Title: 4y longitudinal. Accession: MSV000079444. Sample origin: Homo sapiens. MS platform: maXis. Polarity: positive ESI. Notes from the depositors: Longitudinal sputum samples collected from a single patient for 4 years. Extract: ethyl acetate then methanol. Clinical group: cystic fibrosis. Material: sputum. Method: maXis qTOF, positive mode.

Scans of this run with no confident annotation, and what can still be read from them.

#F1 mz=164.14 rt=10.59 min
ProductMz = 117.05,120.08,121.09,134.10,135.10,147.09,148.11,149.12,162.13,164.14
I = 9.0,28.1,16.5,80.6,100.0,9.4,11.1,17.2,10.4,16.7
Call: Ion C11H18N+, likely [M+H]+ of C11H17N; structure open.

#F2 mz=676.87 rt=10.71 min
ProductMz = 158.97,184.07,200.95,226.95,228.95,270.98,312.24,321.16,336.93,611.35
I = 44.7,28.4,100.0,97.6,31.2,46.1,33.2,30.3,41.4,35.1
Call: Reads as inorganic or metal-containing ion.

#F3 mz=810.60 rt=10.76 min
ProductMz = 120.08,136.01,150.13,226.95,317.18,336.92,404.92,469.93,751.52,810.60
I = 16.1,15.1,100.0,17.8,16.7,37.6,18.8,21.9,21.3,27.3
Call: Best ion formula, uncertain: C46H85NO8P+. A better scan would help confirm this.

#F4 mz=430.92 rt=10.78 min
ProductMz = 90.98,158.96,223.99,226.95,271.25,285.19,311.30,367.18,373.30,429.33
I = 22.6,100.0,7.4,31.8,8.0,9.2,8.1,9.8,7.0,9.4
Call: Reads as inorganic or metal-containing ion.

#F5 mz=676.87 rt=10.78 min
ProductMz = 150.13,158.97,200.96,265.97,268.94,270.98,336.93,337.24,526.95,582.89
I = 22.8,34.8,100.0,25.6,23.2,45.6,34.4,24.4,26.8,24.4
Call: Reads as inorganic or metal-containing ion.

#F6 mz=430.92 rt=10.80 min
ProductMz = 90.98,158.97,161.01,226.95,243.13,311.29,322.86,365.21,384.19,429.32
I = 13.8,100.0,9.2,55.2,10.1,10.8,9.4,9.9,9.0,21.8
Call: Reads as inorganic or metal-containing ion.

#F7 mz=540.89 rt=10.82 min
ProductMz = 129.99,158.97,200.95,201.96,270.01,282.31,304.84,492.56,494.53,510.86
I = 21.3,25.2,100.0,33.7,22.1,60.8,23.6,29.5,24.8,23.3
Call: Reads as inorganic or metal-containing ion.

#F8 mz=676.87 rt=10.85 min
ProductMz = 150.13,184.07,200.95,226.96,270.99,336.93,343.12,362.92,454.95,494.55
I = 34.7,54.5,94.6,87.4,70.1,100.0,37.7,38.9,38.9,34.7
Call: Reads as inorganic or metal-containing ion.

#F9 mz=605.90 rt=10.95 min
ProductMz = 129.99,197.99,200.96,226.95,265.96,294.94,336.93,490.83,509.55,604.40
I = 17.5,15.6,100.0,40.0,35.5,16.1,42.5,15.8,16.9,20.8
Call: Reads as inorganic or metal-containing ion.

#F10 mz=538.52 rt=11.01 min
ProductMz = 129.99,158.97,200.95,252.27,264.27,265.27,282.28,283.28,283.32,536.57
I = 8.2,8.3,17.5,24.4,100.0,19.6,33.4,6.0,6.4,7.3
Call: Ion formula C34H68NO3+; adduct and structure open.

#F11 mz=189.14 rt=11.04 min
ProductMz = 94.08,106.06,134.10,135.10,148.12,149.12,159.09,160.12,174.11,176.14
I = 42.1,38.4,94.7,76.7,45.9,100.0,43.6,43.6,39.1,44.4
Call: Best ion formula, uncertain: C12H17N2+.

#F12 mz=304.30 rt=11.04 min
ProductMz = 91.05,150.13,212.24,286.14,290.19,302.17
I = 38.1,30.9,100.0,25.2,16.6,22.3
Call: Best ion formula, uncertain: C21H38N+.

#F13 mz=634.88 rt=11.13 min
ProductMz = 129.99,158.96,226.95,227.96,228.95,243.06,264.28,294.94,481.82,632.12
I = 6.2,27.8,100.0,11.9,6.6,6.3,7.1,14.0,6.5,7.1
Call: Reads as inorganic or metal-containing ion. A better scan would help confirm this.

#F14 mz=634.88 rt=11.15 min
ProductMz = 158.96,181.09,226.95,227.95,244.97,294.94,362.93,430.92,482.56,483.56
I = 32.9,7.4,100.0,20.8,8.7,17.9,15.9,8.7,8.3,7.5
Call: Reads as inorganic or metal-containing ion.

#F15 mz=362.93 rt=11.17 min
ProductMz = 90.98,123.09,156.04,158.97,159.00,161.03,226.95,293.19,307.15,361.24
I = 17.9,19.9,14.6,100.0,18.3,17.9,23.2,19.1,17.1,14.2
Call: Reads as inorganic or metal-containing ion. A better scan would help confirm this.

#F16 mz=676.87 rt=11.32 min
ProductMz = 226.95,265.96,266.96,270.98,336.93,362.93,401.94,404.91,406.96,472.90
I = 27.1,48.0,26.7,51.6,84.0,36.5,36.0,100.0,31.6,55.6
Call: Reads as inorganic or metal-containing ion.

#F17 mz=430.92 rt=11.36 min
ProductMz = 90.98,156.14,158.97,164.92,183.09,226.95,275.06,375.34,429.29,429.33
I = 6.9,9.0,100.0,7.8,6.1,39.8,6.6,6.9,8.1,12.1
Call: Reads as inorganic or metal-containing ion.

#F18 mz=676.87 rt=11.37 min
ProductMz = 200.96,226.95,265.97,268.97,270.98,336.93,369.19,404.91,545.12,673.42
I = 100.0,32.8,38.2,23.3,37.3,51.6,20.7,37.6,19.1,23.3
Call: Reads as inorganic or metal-containing ion.

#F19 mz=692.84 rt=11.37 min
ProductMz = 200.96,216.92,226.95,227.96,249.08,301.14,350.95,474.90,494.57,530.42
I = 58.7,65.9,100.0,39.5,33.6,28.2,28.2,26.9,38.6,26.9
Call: Reads as inorganic or metal-containing ion.

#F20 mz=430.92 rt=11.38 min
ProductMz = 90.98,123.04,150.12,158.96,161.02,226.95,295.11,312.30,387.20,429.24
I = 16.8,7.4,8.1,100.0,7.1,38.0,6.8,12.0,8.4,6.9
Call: Reads as inorganic or metal-containing ion.

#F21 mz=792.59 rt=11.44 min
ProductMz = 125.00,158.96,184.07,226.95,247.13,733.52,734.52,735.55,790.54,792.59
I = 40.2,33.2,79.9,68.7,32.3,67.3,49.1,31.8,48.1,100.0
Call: Tentatively the lipid PC O-38:6 (C46H82NO7P, [M+H]+).

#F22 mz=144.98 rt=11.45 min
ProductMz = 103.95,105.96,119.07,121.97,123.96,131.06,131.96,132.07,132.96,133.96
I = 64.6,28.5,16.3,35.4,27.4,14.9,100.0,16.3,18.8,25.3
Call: Reads as inorganic or metal-containing ion.

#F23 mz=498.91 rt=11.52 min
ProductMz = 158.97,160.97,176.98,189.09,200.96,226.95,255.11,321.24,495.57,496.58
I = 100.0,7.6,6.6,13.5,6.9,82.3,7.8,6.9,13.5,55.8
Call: Reads as inorganic or metal-containing ion.

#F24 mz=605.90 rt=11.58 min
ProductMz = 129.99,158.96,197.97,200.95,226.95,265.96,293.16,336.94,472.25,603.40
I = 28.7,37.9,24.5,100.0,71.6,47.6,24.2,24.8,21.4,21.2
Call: Reads as inorganic or metal-containing ion.

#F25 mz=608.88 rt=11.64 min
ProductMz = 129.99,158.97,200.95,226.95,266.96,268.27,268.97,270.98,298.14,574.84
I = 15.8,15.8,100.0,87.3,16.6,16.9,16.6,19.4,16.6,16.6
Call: Reads as inorganic or metal-containing ion.

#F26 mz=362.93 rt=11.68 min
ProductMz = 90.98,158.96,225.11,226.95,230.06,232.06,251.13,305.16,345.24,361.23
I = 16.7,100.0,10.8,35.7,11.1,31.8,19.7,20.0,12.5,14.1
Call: Reads as inorganic or metal-containing ion. A better scan would help confirm this.

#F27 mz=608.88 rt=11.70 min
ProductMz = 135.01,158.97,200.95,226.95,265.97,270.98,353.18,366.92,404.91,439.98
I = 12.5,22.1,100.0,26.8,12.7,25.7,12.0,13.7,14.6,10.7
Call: Reads as inorganic or metal-containing ion.

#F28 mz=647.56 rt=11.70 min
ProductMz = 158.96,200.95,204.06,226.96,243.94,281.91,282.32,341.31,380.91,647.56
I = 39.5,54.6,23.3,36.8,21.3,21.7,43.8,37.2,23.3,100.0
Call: Reads as inorganic or metal-containing ion.

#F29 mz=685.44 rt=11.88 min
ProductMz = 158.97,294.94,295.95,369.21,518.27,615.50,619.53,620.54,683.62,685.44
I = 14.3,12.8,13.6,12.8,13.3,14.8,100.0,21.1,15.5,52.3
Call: Best ion formula, uncertain: C42H63NaO4P+. This ion alone may not settle the call.

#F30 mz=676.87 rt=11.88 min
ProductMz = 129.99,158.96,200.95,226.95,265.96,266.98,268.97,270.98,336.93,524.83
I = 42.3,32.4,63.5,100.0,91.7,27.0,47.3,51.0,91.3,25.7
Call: Reads as inorganic or metal-containing ion.

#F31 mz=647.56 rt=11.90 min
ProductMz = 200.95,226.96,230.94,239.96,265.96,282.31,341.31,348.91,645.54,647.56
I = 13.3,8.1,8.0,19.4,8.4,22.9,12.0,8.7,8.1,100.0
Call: Reads as inorganic or metal-containing ion.

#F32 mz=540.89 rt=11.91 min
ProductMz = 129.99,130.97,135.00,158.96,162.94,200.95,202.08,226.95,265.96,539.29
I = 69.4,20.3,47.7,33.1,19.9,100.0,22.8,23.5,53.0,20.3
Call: Reads as inorganic or metal-containing ion.

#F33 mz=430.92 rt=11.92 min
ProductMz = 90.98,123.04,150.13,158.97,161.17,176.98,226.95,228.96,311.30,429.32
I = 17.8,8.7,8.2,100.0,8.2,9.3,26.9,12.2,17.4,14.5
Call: Reads as inorganic or metal-containing ion.

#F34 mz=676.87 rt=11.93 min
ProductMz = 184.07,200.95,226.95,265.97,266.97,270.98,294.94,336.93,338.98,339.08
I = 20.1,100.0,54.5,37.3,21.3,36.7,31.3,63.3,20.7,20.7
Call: Reads as inorganic or metal-containing ion.
